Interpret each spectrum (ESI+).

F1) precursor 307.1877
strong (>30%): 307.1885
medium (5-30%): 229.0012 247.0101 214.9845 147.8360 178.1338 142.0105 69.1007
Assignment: Composition C16H28NaO4+; not identified further. This ion alone may not settle the call. It comes off at 10.1 min.

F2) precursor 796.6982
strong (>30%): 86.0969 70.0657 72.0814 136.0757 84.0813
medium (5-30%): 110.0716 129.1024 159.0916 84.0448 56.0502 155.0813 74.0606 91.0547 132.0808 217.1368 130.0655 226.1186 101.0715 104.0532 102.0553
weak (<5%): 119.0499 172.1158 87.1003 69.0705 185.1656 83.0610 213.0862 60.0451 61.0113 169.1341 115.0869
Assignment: By mass alone: 159.0916 C10H11N2+, 155.0813 C7H11N2O2+, 136.0757 C8H10NO+, 132.0808 C9H10N+, 130.0655 C9H8N+, 129.1024 C6H13N2O+, 110.0716 C5H8N3+, 102.0553 C4H8NO2+, 101.0715 C4H9N2O+, 91.0547 C7H7+, 86.0969 C5H12N+, 84.0813 C5H10N+, 84.0448 C4H6NO+, 74.0606 C3H8NO+, 72.0814 C4H10N+, 70.0657 C4H8N+. Possible markers: 159.0916 (tryptophan immonium), 136.0757 (tyrosine immonium), 110.0716 (histidine immonium). It comes off at 9.9 min.

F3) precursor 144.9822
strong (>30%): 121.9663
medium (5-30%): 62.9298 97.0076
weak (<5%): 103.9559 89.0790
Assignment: Likely inorganic or metal-containing ion. It comes off at 9.6 min.

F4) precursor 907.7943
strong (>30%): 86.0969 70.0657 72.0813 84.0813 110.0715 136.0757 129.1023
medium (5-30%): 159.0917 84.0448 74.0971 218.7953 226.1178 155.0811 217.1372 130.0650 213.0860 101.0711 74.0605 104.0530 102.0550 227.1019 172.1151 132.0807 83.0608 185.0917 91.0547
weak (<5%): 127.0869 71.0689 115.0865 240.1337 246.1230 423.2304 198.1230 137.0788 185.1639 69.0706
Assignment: By mass alone: 159.0917 C10H11N2+, 136.0757 C8H10NO+, 132.0807 C9H10N+, 130.0650 C9H8N+, 129.1023 C6H13N2O+, 110.0715 C5H8N3+, 102.0550 C4H8NO2+, 101.0711 C4H9N2O+, 91.0547 C7H7+, 86.0969 C5H12N+, 84.0813 C5H10N+, 84.0448 C4H6NO+, 83.0608 C4H7N2+, 74.0971 C4H12N+, 74.0605 C3H8NO+, 72.0813 C4H10N+, 70.0657 C4H8N+. Possible markers: 159.0917 (tryptophan immonium), 136.0757 (tyrosine immonium), 110.0715 (histidine immonium). It comes off at 9.6 min.

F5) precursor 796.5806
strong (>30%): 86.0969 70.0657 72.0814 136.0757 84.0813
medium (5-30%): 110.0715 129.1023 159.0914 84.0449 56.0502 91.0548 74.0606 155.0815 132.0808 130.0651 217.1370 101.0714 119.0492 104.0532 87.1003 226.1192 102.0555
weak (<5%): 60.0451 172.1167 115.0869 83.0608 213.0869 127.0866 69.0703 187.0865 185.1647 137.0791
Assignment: By mass alone: 155.0815 C7H11N2O2+, 136.0757 C8H10NO+, 132.0808 C9H10N+, 130.0651 C9H8N+, 129.1023 C6H13N2O+, 110.0715 C5H8N3+, 102.0555 C4H8NO2+, 101.0714 C4H9N2O+, 91.0548 C7H7+, 86.0969 C5H12N+, 84.0813 C5H10N+, 84.0449 C4H6NO+, 74.0606 C3H8NO+, 72.0814 C4H10N+, 70.0657 C4H8N+. Possible markers: 136.0757 (tyrosine immonium), 110.0715 (histidine immonium), 86.0969 (leucine or isoleucine immonium). It comes off at 9.8 min.

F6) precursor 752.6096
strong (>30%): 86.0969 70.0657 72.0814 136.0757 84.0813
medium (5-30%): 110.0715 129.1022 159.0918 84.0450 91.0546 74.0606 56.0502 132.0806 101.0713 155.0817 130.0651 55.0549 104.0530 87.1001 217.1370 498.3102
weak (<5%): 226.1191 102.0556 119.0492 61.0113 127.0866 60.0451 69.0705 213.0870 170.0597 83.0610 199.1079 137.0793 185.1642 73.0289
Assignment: By mass alone: 159.0918 C10H11N2+, 155.0817 C7H11N2O2+, 136.0757 C8H10NO+, 132.0806 C9H10N+, 130.0651 C9H8N+, 129.1022 C6H13N2O+, 110.0715 C5H8N3+, 101.0713 C4H9N2O+, 91.0546 C7H7+, 86.0969 C5H12N+, 84.0813 C5H10N+, 84.0450 C4H6NO+, 74.0606 C3H8NO+, 72.0814 C4H10N+, 70.0657 C4H8N+. Possible markers: 159.0918 (tryptophan immonium), 136.0757 (tyrosine immonium), 110.0715 (histidine immonium). It comes off at 9.5 min.

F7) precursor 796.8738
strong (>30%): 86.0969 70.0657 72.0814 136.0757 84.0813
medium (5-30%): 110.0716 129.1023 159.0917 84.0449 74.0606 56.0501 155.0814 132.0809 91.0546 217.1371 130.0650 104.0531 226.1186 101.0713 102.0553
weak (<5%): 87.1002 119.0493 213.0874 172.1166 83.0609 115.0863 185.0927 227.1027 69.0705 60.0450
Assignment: By mass alone: 159.0917 C10H11N2+, 155.0814 C7H11N2O2+, 136.0757 C8H10NO+, 132.0809 C9H10N+, 130.0650 C9H8N+, 129.1023 C6H13N2O+, 110.0716 C5H8N3+, 102.0553 C4H8NO2+, 101.0713 C4H9N2O+, 91.0546 C7H7+, 86.0969 C5H12N+, 84.0813 C5H10N+, 84.0449 C4H6NO+, 74.0606 C3H8NO+, 72.0814 C4H10N+, 70.0657 C4H8N+. Possible markers: 159.0917 (tryptophan immonium), 136.0757 (tyrosine immonium), 110.0716 (histidine immonium). It comes off at 9.9 min.

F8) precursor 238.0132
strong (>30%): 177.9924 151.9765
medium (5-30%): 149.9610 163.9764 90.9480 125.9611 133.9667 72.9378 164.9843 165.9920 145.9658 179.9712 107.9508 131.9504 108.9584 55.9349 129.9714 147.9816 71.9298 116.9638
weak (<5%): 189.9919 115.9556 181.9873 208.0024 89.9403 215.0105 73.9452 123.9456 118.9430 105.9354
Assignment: Likely inorganic or metal-containing ion. It comes off at 10.1 min.

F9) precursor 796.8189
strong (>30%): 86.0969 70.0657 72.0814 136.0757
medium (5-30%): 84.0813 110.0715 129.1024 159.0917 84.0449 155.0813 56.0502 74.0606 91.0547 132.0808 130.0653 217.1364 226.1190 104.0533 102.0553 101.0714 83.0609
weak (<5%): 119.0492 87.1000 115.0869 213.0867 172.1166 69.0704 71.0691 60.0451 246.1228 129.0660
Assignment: By mass alone: 159.0917 C10H11N2+, 155.0813 C7H11N2O2+, 136.0757 C8H10NO+, 132.0808 C9H10N+, 130.0653 C9H8N+, 129.1024 C6H13N2O+, 110.0715 C5H8N3+, 102.0553 C4H8NO2+, 101.0714 C4H9N2O+, 91.0547 C7H7+, 86.0969 C5H12N+, 84.0813 C5H10N+, 84.0449 C4H6NO+, 83.0609 C4H7N2+, 74.0606 C3H8NO+, 72.0814 C4H10N+, 70.0657 C4H8N+. Possible markers: 159.0917 (tryptophan immonium), 136.0757 (tyrosine immonium), 110.0715 (histidine immonium). It comes off at 9.5 min.

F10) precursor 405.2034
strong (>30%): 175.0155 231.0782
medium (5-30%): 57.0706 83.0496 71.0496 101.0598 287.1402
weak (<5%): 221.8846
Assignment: Tentative formulas, best first: C19H34O7P+ (71% of fragment height); C24H30NaO4+ (71% of fragment height). If right, neutral C19H33O7P, [M+H]+. Assuming C19H34O7P+: peaks explained: 287.1402 C14H24O4P+, 231.0782 C10H16O4P+, 175.0155 C6H8O4P+, 101.0598 C5H9O2+, 83.0496 C5H7O+, 71.0496 C4H7O+, 57.0706 C4H9+. It comes off at 10.0 min.

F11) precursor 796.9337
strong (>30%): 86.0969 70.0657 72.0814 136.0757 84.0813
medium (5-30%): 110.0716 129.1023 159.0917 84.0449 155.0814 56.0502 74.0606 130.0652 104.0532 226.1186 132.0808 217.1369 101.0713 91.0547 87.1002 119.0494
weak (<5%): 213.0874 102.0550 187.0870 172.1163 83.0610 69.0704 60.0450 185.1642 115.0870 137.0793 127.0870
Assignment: By mass alone: 159.0917 C10H11N2+, 155.0814 C7H11N2O2+, 136.0757 C8H10NO+, 132.0808 C9H10N+, 130.0652 C9H8N+, 129.1023 C6H13N2O+, 110.0716 C5H8N3+, 101.0713 C4H9N2O+, 91.0547 C7H7+, 86.0969 C5H12N+, 84.0813 C5H10N+, 84.0449 C4H6NO+, 74.0606 C3H8NO+, 72.0814 C4H10N+, 70.0657 C4H8N+. Possible markers: 159.0917 (tryptophan immonium), 136.0757 (tyrosine immonium), 110.0716 (histidine immonium). It comes off at 9.9 min.

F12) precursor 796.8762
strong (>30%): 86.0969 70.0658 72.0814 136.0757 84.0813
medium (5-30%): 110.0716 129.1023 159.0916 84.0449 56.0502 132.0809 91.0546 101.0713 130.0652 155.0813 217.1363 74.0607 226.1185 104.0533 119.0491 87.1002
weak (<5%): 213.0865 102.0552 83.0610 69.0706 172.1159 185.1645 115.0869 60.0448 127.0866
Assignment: By mass alone: 159.0916 C10H11N2+, 155.0813 C7H11N2O2+, 136.0757 C8H10NO+, 132.0809 C9H10N+, 130.0652 C9H8N+, 129.1023 C6H13N2O+, 110.0716 C5H8N3+, 101.0713 C4H9N2O+, 91.0546 C7H7+, 86.0969 C5H12N+, 84.0813 C5H10N+, 84.0449 C4H6NO+, 74.0607 C3H8NO+, 72.0814 C4H10N+, 70.0658 C4H8N+. Possible markers: 159.0916 (tryptophan immonium), 136.0757 (tyrosine immonium), 110.0716 (histidine immonium). It comes off at 9.6 min.

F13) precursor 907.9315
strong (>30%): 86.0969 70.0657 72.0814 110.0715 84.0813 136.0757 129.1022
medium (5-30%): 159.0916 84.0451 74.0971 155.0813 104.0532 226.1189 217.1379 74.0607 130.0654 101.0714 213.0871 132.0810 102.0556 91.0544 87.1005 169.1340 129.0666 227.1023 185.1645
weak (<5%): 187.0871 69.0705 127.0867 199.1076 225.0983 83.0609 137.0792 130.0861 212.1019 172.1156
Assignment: By mass alone: 169.1340 C9H17N2O+, 159.0916 C10H11N2+, 155.0813 C7H11N2O2+, 136.0757 C8H10NO+, 132.0810 C9H10N+, 130.0654 C9H8N+, 129.1022 C6H13N2O+, 129.0666 C5H9N2O2+, 110.0715 C5H8N3+, 102.0556 C4H8NO2+, 101.0714 C4H9N2O+, 91.0544 C7H7+, 86.0969 C5H12N+, 84.0813 C5H10N+, 84.0451 C4H6NO+, 72.0814 C4H10N+, 70.0657 C4H8N+. Possible markers: 159.0916 (tryptophan immonium), 136.0757 (tyrosine immonium), 110.0715 (histidine immonium). It comes off at 9.8 min.

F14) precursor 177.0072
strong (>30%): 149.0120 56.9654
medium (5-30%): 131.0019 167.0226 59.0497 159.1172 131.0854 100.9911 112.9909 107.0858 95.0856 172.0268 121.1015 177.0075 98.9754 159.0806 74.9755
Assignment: Probably not a sample metabolite as such: calcium adduct ion, CaC4H9O5+. It comes off at 9.7 min.

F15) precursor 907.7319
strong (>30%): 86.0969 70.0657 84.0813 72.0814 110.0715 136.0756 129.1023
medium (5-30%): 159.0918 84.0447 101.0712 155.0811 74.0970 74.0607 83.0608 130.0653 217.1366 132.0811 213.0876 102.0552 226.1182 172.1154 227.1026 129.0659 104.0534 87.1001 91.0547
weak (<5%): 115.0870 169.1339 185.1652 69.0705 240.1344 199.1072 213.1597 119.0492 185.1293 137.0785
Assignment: By mass alone: 159.0918 C10H11N2+, 136.0756 C8H10NO+, 132.0811 C9H10N+, 130.0653 C9H8N+, 129.1023 C6H13N2O+, 129.0659 C5H9N2O2+, 110.0715 C5H8N3+, 102.0552 C4H8NO2+, 101.0712 C4H9N2O+, 91.0547 C7H7+, 86.0969 C5H12N+, 84.0813 C5H10N+, 84.0447 C4H6NO+, 83.0608 C4H7N2+, 74.0970 C4H12N+, 74.0607 C3H8NO+, 72.0814 C4H10N+, 70.0657 C4H8N+. Possible markers: 159.0918 (tryptophan immonium), 136.0756 (tyrosine immonium), 110.0715 (histidine immonium). It comes off at 10.1 min.

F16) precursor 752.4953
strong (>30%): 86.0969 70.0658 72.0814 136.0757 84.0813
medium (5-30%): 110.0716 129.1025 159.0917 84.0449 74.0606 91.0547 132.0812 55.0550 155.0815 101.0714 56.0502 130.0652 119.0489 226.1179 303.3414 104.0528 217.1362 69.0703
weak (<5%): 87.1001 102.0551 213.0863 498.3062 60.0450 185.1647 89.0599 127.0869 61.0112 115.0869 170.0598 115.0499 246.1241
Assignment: By mass alone: 159.0917 C10H11N2+, 155.0815 C7H11N2O2+, 136.0757 C8H10NO+, 132.0812 C9H10N+, 130.0652 C9H8N+, 129.1025 C6H13N2O+, 119.0489 C8H7O+, 110.0716 C5H8N3+, 101.0714 C4H9N2O+, 91.0547 C7H7+, 86.0969 C5H12N+, 84.0813 C5H10N+, 84.0449 C4H6NO+, 74.0606 C3H8NO+, 72.0814 C4H10N+, 69.0703 C5H9+. Possible markers: 159.0917 (tryptophan immonium), 136.0757 (tyrosine immonium), 110.0716 (histidine immonium). It comes off at 9.9 min.

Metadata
Source: Synechococcus elongatus
Acquired on: Q Exactive HF
Preparation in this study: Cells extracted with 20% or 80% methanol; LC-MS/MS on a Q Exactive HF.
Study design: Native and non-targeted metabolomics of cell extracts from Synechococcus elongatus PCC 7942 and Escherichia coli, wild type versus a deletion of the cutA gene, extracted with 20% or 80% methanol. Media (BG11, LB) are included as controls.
Strain: PCC 7942
Extract: 20% methanol
Genotype: cutA deletion
Data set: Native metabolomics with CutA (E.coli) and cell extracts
